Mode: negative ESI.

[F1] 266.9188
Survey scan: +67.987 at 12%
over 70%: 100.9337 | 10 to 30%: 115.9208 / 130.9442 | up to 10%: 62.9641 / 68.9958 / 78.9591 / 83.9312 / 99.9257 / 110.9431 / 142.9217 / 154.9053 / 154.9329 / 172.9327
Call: Reads as inorganic or metal-containing ion. It comes off at 560 s. CE 60.

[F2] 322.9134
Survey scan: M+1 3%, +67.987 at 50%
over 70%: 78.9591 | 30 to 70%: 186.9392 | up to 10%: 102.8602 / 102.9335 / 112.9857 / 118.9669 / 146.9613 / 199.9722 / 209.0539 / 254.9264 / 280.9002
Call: Reads as inorganic or metal-containing ion. It comes off at 560 s. CE 60.

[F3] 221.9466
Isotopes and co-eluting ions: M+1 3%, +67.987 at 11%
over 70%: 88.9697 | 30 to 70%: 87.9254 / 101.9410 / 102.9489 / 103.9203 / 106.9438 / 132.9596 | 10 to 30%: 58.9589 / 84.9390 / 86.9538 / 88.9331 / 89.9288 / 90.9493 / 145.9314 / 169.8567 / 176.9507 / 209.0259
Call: Reads as inorganic or metal-containing ion. It comes off at 560 s. CE 60.

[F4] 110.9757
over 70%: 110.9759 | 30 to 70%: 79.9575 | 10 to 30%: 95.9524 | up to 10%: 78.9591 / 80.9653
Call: Likely Methyl bisulfate, COS(=O)(=O)O (CH4O4S, [M-H]-). It comes off at 561 s. CE 60.
Chance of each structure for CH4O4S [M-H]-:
  Methyl bisulfate, COS(=O)(=O)O 0.81
  not listed 0.19
Peak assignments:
  110.9759 CH3O4S- (precursor)
  80.9653 HO3S- (CH2O lost)

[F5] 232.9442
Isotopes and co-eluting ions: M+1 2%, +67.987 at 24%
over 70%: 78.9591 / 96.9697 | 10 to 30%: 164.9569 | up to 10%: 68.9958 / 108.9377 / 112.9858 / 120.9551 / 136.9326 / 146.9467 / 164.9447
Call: Reads as inorganic or metal-containing ion. It comes off at 561 s. CE 60.

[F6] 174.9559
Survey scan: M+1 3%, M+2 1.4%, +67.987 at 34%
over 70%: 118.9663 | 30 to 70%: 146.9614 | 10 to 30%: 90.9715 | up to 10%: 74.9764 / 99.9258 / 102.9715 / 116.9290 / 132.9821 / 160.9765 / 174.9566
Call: Likely calcium adduct ion: CaC3H3O6-. It comes off at 561 s. CE 60.

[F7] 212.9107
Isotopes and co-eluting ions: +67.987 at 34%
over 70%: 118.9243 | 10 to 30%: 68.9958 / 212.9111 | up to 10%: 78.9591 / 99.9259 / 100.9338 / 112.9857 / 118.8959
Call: Reads as inorganic or metal-containing ion. It comes off at 562 s. CE 60.

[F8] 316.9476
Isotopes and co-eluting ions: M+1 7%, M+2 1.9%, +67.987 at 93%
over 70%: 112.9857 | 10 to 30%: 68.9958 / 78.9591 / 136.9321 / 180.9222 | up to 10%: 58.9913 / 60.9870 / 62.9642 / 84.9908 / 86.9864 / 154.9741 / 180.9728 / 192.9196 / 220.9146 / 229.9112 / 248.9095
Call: Reads as inorganic or metal-containing ion. It comes off at 563 s. CE 60.

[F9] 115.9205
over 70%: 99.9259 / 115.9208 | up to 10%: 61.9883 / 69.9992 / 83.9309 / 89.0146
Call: Reads as inorganic or metal-containing ion. It comes off at 563 s. CE 60.

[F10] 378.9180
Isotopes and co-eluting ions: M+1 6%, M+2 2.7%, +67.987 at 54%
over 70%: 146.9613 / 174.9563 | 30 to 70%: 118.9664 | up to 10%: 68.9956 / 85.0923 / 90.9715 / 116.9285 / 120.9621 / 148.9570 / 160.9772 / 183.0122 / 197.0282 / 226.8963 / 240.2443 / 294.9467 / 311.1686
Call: Reads as inorganic or metal-containing ion. It comes off at 563 s. CE 60.

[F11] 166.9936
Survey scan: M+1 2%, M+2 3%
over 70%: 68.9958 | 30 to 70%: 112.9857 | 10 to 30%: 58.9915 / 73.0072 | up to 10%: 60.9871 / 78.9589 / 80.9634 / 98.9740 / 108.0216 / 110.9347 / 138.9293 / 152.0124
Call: Likely Hexafluoro-2-propanol, OC(C(F)(F)F)C(F)(F)F (C3H2F6O, [M-H]-). It comes off at 563 s. CE 60.
Chance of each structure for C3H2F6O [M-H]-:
  Hexafluoro-2-propanol, OC(C(F)(F)F)C(F)(F)F 0.72
  not listed 0.28
Peak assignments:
  68.9958 CF3- (C2HF3O lost)

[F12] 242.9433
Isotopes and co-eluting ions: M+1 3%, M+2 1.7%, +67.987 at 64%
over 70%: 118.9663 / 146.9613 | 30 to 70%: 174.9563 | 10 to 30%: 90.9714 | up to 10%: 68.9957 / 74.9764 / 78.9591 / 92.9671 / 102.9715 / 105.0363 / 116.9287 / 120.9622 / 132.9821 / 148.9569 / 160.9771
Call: Reads as inorganic or metal-containing ion. It comes off at 564 s. CE 60.

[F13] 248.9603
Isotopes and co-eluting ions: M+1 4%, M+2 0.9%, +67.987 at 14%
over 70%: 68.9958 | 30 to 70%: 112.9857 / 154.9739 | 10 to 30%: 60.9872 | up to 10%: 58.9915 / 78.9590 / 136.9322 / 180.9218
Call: Reads as inorganic or metal-containing ion. It comes off at 565 s. CE 60.

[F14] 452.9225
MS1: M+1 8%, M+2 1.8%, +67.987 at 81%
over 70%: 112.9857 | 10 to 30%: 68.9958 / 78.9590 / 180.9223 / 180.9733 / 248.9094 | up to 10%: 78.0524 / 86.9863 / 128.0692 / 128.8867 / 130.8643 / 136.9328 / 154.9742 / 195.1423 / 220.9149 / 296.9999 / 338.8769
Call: Reads as inorganic or metal-containing ion. It comes off at 565 s. CE 60.

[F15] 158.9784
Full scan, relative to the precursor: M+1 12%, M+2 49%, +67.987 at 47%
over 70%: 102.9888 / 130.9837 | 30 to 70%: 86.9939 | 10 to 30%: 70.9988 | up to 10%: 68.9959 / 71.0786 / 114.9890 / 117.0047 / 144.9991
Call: Likely magnesium adduct ion: MgC3H3O6-. It comes off at 565 s. CE 60.

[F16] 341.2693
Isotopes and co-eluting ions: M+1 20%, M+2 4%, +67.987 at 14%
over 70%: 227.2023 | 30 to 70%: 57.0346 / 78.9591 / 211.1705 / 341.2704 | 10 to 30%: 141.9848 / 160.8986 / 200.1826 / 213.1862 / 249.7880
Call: Best ion formula, uncertain: C20H37O4-. It comes off at 566 s. CE 60.
Chance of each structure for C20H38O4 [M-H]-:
  6-tetradecanoyloxyhexanoic acid, CCCCCCCCCCCCCC(=O)OCCCCCC(=O)O 0.19
  not listed 0.81
Peak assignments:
  341.2704 C20H37O4- (precursor)
  227.2023 C14H27O2-
  213.1862 C13H25O2-
  211.1705 C13H23O2-
  57.0346 C3H5O-

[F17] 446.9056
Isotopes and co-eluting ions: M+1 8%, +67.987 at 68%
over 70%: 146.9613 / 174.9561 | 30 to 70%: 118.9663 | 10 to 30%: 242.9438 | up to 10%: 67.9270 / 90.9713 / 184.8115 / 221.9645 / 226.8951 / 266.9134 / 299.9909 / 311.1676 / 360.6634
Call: Reads as inorganic or metal-containing ion. It comes off at 566 s. CE 60.

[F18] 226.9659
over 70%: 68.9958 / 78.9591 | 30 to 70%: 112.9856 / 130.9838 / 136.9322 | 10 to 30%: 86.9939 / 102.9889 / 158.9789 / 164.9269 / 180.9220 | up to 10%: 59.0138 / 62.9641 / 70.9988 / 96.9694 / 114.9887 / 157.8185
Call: Reads as inorganic or metal-containing ion. The spectrum may be mixed. It comes off at 567 s. CE 60.

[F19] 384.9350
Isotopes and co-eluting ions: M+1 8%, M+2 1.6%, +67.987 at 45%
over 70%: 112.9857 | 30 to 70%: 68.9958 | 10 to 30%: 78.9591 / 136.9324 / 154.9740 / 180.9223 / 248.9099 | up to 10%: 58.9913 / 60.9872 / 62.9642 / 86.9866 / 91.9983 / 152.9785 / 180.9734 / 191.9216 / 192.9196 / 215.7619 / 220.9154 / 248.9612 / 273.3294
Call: Reads as inorganic or metal-containing ion. It comes off at 567 s. CE 60.

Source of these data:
Source: Quercus ilex
Instrument: Thermo Q Exactive Orbitrap
Preparation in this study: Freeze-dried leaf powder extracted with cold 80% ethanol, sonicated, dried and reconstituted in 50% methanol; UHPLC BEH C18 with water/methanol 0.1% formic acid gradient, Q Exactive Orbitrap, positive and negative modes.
Time: day 12
Treatment: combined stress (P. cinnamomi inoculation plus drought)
Method: negative mode
Material: leaf
This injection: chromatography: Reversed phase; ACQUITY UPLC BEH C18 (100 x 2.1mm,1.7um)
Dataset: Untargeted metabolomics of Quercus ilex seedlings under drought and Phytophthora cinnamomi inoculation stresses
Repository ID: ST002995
